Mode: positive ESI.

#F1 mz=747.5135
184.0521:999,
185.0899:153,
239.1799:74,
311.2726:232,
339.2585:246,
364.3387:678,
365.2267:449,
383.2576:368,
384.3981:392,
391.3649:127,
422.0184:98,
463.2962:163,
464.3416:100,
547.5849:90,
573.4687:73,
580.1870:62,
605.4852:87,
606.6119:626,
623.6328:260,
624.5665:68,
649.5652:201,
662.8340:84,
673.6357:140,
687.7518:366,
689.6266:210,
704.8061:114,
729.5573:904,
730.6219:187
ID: Tentative composition C40H76O10P+. This ion alone may not settle the call. It comes off at 2518 s.

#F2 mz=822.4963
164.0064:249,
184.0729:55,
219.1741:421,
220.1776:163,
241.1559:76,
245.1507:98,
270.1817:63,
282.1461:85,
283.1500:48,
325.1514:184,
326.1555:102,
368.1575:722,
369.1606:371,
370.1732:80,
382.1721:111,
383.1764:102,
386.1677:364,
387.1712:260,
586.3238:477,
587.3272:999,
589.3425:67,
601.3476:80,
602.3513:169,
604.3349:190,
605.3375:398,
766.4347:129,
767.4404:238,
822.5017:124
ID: Tentative composition C48H69N3NaO7+. A better scan would help confirm this. It comes off at 2566 s.
Assigned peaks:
  164.0064 = C4H3N3NaO3+
  184.0729 = C10H11NNaO+
  219.1741 = C15H23O+
  241.1559 = C15H22NaO+
  245.1507 = C14H22NaO2+
  282.1461 = C16H21NNaO2+
  325.1514 = C17H22N2NaO3+
  326.1555 = C14H25NNaO6+
  368.1575 = C18H23N3NaO4+
  370.1732 = C18H25N3NaO4+
  382.1721 = C19H25N3NaO4+
  386.1677 = C18H25N3NaO5+
  586.3238 = C33H45N3NaO5+
  601.3476 = C36H50NaO6+
  822.5017 = C48H69N3NaO7+ (precursor)

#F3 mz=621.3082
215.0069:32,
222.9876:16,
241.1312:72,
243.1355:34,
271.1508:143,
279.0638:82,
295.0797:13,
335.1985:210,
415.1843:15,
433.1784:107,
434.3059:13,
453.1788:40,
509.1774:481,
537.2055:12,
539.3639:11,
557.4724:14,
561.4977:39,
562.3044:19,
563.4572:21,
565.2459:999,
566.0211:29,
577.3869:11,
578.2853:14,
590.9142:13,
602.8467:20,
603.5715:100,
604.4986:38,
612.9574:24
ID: Ion C33H51O7P2+, likely [M+H]+ of C33H50O7P2; structure open. Class: Benzene and substituted derivatives. A better scan would help confirm this. It comes off at 2578 s.
Assigned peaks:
  279.0638 = C17H11O4+
  565.2459 = C29H43O7P2+
Ranked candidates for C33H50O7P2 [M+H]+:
  CC(C)(C)c1ccc(OP2OCC3(CO2)COP(=O)(Oc2ccc(C(C)(C)C)cc2C(C)(C)C)OC3)c(C(C)(C)C)c1, p=29%
  CC(C)(C)c1ccc(OP2(=O)OCC3(CO2)COP(=O)(c2ccc(C(C)(C)C)cc2C(C)(C)C)OC3)c(C(C)(C)C)c1 (in silico), p=3%
  something else, p=68%

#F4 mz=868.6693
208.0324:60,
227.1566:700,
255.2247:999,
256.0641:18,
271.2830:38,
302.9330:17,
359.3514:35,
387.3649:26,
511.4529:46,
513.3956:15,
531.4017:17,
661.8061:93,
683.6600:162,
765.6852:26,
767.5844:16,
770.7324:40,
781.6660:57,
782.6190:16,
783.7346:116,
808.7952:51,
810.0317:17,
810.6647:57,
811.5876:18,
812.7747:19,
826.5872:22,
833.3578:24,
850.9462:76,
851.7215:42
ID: Ion formula C46H94NO13+; adduct and structure open. A better scan would help confirm this. Some main peaks are unassigned, so the spectrum may be mixed. It comes off at 2588 s.

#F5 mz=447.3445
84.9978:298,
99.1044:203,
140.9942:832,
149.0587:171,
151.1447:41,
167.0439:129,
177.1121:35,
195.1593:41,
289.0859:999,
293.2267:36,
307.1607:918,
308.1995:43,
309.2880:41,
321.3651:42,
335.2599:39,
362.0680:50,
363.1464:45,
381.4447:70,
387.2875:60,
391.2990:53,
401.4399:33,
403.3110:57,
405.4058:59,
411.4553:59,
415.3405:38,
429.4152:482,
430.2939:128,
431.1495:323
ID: Tentative composition C28H47O4+. Some main peaks are unassigned, so the spectrum may be mixed. It comes off at 2594 s.

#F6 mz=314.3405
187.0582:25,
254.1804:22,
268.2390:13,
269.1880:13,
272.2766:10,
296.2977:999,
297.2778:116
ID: Tentative composition C20H44NO+. A better scan would help confirm this. It comes off at 2600 s.

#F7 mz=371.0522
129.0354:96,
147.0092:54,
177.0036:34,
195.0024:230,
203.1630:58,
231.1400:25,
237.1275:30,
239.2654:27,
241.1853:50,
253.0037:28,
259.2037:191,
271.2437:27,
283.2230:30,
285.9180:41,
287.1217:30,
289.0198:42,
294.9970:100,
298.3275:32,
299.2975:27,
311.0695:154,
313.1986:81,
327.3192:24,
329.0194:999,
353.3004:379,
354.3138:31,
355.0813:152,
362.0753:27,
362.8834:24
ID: Likely metal adduct ion. A better scan would help confirm this. It comes off at 2614 s.

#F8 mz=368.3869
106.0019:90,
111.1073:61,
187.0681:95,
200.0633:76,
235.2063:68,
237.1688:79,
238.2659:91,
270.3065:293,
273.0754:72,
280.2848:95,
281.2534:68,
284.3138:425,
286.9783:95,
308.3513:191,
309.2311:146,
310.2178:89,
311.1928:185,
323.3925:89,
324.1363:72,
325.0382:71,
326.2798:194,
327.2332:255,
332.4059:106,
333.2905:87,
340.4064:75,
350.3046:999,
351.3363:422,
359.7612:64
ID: Tentative composition C24H50NO+. A better scan would help confirm this. It comes off at 2649 s.

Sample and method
Species: Homo sapiens
Instrument: LTQ Orbitrap Velos
Material: Calu-3 2B4 cells
Time: 12 hours
Method: lipidomics, positive mode
Treatment: mock infection
Project: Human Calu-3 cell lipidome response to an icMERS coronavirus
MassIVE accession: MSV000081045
